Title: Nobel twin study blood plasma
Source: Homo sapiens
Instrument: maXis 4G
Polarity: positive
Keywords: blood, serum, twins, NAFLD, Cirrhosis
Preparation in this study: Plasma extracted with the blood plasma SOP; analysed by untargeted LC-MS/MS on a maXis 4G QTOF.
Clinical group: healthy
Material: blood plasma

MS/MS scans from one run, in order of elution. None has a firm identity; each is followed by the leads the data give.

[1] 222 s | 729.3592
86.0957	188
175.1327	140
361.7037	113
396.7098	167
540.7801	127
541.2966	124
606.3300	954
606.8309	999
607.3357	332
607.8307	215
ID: No annotation.

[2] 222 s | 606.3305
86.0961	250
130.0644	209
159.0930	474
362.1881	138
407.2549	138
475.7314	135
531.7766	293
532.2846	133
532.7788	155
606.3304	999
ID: Low-mass fragments fit 130.0644 C9H8N+, 86.0961 C5H12N+. Often a marker: 130.0644 (indole methylene), 86.0961 (leucine or isoleucine immonium); isomers are possible.

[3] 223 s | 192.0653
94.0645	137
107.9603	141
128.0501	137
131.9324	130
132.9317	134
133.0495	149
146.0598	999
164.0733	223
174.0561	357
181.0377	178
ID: Precursor loses CH2O2 to 146.0598, CH2O2 + H2O to 128.0501. Low-mass fragments fit 128.0501 C9H6N+, 94.0645 C6H8N+.

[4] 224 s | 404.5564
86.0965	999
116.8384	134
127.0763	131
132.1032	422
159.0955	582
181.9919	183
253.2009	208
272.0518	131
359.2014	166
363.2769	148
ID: Low-mass fragments fit 86.0965 C5H12N+. Often a marker: 86.0965 (leucine or isoleucine immonium); isomers are possible.

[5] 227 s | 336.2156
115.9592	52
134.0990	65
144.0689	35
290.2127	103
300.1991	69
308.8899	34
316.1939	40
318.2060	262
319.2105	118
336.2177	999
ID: Ion formula probably C19H30NO4+. A better scan would help confirm this.

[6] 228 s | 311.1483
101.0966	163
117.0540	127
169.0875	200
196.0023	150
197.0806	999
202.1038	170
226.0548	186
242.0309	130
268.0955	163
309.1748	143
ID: Ion formula probably C16H23O6+. A better scan would help confirm this.

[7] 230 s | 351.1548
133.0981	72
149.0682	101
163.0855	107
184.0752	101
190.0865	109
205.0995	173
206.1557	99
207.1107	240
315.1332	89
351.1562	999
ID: Precursor loses 2 H2O to 315.1332.

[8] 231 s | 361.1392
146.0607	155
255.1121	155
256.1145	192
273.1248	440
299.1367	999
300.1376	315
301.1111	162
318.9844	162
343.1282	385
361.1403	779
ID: Ion formula probably C18H21N2O6+.

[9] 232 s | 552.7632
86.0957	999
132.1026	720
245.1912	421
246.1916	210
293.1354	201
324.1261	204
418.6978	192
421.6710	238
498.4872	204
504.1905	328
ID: Low-mass fragments fit 86.0957 C5H12N+. Often a marker: 86.0957 (leucine or isoleucine immonium); isomers are possible.

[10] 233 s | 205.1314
123.0950	5
145.1054	5
160.1046	6
163.0046	6
178.1207	180	C9H17NNaO+
179.1246	20
183.0196	7
189.0734	6
196.1346	29
205.1319	999	C10H18N2NaO+ precursor
ID: The ion is C10H18N2NaO+. A better scan would help confirm this.

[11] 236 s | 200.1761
113.9641	55
121.0987	95
123.1135	56
146.9687	66
148.0309	69
156.1393	667	C9H18NO+
159.9748	70
183.1495	999	C10H19N2O+
184.1533	163
193.1198	52
ID: The ion is C10H22N3O+. A better scan would help confirm this.
Possible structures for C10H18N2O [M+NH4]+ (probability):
  N-(1-cyano-2-methylpropyl)-2,2-dimethylpropanamide, CC(C)C(C#N)NC(=O)C(C)(C)C, p=0.09
  N-(2-cyanobutan-2-yl)-2,2-dimethylpropanamide, CCC(C)(C#N)NC(=O)C(C)(C)C, p=0.09
  N-(1-cyanobutyl)-2,2-dimethylpropanamide, CCCC(C#N)NC(=O)C(C)(C)C, p=0.05
  N-(1-cyano-2-methylpropyl)-3-methylbutanamide, CC(C)CC(=O)NC(C#N)C(C)C, p=0.04
  other, p=0.73

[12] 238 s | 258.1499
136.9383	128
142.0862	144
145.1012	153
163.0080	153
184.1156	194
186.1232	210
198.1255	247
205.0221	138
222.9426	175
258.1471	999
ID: Low-mass fragments fit 145.1012 C11H13+.

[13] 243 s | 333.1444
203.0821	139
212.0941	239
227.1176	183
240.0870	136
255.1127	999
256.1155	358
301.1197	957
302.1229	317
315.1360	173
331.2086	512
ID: Ion C17H21N2O5+, likely [M+H]+ of C17H20N2O5; structure open.

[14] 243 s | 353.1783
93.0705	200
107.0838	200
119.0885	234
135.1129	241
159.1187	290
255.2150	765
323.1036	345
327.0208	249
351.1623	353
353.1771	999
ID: Ion formula probably C19H29O4S+. Much of the strong signal is not assigned to this ion.

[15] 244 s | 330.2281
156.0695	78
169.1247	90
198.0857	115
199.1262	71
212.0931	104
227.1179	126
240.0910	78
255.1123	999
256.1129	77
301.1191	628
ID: Ion formula probably C17H32NO5+. This ion alone may not settle the call. Much of the strong signal is not assigned to this ion.

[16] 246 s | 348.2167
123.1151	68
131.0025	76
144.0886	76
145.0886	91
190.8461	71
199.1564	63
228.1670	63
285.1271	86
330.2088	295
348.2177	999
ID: Ion formula probably C20H30NO4+.

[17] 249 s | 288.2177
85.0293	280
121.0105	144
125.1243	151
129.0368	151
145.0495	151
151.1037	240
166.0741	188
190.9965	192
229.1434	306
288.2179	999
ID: Ion formula probably C15H30NO4+.

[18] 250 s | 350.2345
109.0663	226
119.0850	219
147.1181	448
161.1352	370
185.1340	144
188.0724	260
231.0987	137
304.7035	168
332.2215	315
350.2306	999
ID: Ion formula probably C20H32NO4+. A better scan would help confirm this.

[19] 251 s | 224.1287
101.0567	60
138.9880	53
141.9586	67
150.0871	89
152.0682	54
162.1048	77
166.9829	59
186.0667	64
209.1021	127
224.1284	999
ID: Ion formula probably C12H18NO3+. A better scan would help confirm this.

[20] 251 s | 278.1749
119.0726	64
120.0783	62
144.0793	60
145.0907	61
156.0869	96
214.0083	50
214.1606	118
232.1692	999	C15H22NO+
233.1709	143
278.1783	317	C16H24NO3+ precursor
ID: Ion C16H24NO3+, likely [M+H]+ of C16H23NO3; structure open.

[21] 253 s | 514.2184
120.0799	112	C8H10N+
144.0783	97
162.0916	551	C10H12NO+
188.0707	303	C11H10NO2+
205.0987	149
352.1667	200
353.1719	81
394.1764	999	C22H24N3O4+
395.1806	155
514.2248	123
ID: Ion formula probably C26H32N3O8+.

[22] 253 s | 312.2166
85.0287	474	C4H5O2+
123.0422	88
123.1177	256	C9H15+
131.0828	64
144.0995	61
151.1135	98
253.1445	300	C14H21O4+
295.2109	75
310.1952	128
312.2163	999	C17H30NO4+ precursor
ID: Ion C17H30NO4+, likely [M+H]+ of C17H29NO4; structure open. Class: Fatty Acyls.

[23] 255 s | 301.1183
182.0946	145	C10H14O3+•
184.1030	159
212.0943	269	C13H12N2O+•
227.1187	313	C14H15N2O+
241.0954	725
255.1137	799	C15H15N2O2+
283.1079	999	C16H15N2O3+
284.1140	247
299.1437	233
301.1201	346	C16H17N2O4+ precursor
ID: Ion C16H17N2O4+, likely [M+H]+ of C16H16N2O4; structure open.

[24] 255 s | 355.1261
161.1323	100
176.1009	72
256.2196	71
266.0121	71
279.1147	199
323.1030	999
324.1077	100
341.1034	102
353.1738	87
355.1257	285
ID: The ion is C17H20N2NaO5+. This ion alone may not settle the call.

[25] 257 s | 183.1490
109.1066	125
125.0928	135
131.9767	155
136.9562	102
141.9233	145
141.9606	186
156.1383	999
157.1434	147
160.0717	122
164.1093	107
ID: Ion formula probably C10H19N2O+.

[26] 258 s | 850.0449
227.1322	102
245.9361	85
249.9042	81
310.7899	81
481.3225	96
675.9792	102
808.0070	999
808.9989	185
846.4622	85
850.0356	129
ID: No confident match or formula.

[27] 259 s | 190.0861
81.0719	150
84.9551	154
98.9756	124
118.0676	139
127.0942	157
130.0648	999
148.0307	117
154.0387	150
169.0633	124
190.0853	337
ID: Ion C11H12NO2+, likely [M+H]+ of C11H11NO2; structure open.

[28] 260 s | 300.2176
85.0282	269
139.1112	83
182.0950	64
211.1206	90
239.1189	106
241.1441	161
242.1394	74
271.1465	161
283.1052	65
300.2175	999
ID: Ion formula probably C16H30NO4+.

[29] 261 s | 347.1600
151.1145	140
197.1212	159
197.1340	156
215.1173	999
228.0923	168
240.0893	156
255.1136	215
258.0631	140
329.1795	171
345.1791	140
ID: Precursor loses C5H8O4 to 215.1173. Tentative formulas, best first: C18H23N2O5+, score 0.17.

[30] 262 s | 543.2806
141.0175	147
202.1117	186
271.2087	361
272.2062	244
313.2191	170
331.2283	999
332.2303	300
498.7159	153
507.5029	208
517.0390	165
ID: Ion formula probably C27H43O11+. A better scan would help confirm this. Much of the strong signal is not assigned to this ion.

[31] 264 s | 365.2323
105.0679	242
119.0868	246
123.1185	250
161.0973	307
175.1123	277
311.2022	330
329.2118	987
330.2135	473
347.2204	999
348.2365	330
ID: Precursor loses H2O to 347.2204, 2 H2O to 329.2118.

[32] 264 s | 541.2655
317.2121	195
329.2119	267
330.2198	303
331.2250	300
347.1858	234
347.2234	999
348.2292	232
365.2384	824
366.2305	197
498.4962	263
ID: Ion C27H41O11+, likely [M+H]+ of C27H40O11; structure open.

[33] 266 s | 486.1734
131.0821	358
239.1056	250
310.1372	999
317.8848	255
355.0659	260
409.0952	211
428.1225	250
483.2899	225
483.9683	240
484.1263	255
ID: Ion formula probably C23H29NNaO9+. This ion alone may not settle the call. Much of the strong signal is not assigned to this ion.

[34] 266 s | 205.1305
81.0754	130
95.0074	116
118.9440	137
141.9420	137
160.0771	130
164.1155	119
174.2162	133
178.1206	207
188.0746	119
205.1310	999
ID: Ion formula probably C10H18N2NaO+. This ion alone may not settle the call.
